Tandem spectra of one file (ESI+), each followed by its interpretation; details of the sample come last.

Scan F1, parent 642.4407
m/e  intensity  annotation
105.070  101  C8H9+
385.293  42
505.352  63  C30H49O6+
519.331  39
625.410  999  C38H57O7+ (loss of NH3)
642.437  448  C38H60NO7+ (precursor)
-> Best ion formula, uncertain: C38H60NO7+. Estimated probability 0.51. RT = 297 s.
Chance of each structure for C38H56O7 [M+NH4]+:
  10% CCCCCCCCCCCCCCCC(=O)OCC(O)C1OC(c2ccc(C)cc2)OC2COC(c3ccc(C)cc3)OC21 (in silico)
  90% something else

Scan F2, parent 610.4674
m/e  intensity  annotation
165.090  273  C10H13O2+
355.074  110
431.389  999  C29H51O2+
593.438  96  C35H61O7+ (loss of NH3)
610.469  519  C35H64NO7+ (precursor)
-> Tentatively Cc1c(C)c2c(c(C)c1OC1OC(CO)C(O)C(O)C1O)CCC(C)(CCCC(C)CCCC(C)CCCC(C)C)O2 or a related isomer (C35H60O7, [M+NH4]+). Estimated probability 0.68. RT = 297 s.
Chance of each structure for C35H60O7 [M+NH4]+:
  68% Cc1c(C)c2c(c(C)c1OC1OC(CO)C(O)C(O)C1O)CCC(C)(CCCC(C)CCCC(C)CCCC(C)C)O2
  5% Cc1c(C)c2c(c(C)c1OC1OC(C(O)CO)C(O)C1O)CCC(C)(CCCC(C)CCCC(C)CCCC(C)C)O2
  27% something else

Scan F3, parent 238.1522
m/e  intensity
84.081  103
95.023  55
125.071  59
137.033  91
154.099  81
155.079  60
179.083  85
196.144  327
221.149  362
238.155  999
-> Small ions: 84.081 C5H10N+. Possible markers: 84.081 (lysine or pipecolate immonium). RT = 295 s

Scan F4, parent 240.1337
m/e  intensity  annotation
84.083  118
85.041  441  C3H5N2O+
115.014  45  C3H3N2O3+
127.086  573  C6H11N2O+
149.026  68
156.077  78  C6H10N3O2+ (loss of C5H8O)
198.083  49
198.127  64
223.108  63  C11H15N2O3+ (loss of NH3)
240.134  999  C11H18N3O3+ (precursor)
-> Best ion formula, uncertain: C11H18N3O3+. Estimated probability 0.59. RT = 298 s

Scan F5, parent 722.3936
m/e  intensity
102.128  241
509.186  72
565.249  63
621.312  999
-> Formula candidates: C34H60NO15+, score 0.16. Small ions: 102.128 C6H16N+. RT = 283 s

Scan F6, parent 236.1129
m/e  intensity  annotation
74.931  37
113.056  45
123.057  35
134.032  74
159.065  999  C7H11O4+ (loss of C2H7NO2)
194.096  44
194.135  30
219.094  31
219.118  47
236.113  508  C9H18NO6+ (precursor)
-> Likely triacetin, CC(=O)OCC(COC(C)=O)OC(C)=O or a close isomer (C9H14O6, [M+NH4]+). Estimated probability 0.77. RT = 298 s.
Chance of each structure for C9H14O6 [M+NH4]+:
  39% triacetin, CC(=O)OCC(COC(C)=O)OC(C)=O
  61% something else

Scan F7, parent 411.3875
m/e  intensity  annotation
67.056  80
74.099  31
109.103  555  C8H13+
127.112  114  C8H15O+
175.016  27
321.308  64
338.341  223
393.367  25
393.383  60
411.383  999  C26H51O3+ (precursor)
-> Best ion formula, uncertain: C26H51O3+. A better scan would help confirm this. Estimated probability 0.67. RT = 272 s

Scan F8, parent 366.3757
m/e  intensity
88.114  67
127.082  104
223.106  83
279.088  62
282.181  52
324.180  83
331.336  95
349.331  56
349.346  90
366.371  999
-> Best ion formula, uncertain: C24H48NO+. A better scan would help confirm this. RT = 316 s

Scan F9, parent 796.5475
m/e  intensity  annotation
146.984  6  C4H4O4P+
465.240  9  C23H39NaO6P+
528.476  8
613.480  107
652.460  14  C33H67NO9P+
652.487  10
711.535  47
711.593  8
737.482  130
796.546  999  C42H80NNaO9P+ (precursor)
-> Composition C42H80NNaO9P+; not identified further. Estimated probability 0.96. RT = 333 s

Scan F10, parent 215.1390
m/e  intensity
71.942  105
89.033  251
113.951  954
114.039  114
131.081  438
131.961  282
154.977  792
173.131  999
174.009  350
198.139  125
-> Best ion formula, uncertain: C10H19N2O3+. This ion alone may not settle the call. Much of the strong signal is not assigned to this ion. RT = 342 s

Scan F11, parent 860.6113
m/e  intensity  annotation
262.253  232  C18H32N+
280.264  32
500.483  112  C34H62NO+
518.494  849  C34H64NO2+
536.497  138
680.538  50
723.549  25
842.599  976  C46H84NO12+ (loss of H2O)
860.614  999  C46H86NO13+ (precursor)
-> A weak lead: Hex2Cer 34:2;O2, C46H85NO13, [M+H]+. Estimated probability 0.82. RT = 317 s

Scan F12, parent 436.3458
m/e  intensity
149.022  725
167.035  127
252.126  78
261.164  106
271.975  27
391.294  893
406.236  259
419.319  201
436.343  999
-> Best ion formula, uncertain: C26H46NO4+. A better scan would help confirm this. Much of the strong signal is not assigned to this ion. RT = 308 s

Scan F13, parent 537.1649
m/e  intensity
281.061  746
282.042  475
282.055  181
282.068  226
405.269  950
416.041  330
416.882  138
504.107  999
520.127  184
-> Formula candidates: C26H35BrKN4O+, score 0.47. RT = 294 s

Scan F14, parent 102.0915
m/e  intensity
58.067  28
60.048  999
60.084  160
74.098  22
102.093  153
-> Best ion formula, uncertain: C5H12NO+. Much of the strong signal is not assigned to this ion. RT = 341 s

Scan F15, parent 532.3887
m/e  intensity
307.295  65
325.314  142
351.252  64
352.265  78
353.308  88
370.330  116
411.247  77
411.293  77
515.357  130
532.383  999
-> No annotation. RT = 254 s

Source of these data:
Organism: Homo sapiens
Material: plasma
Title: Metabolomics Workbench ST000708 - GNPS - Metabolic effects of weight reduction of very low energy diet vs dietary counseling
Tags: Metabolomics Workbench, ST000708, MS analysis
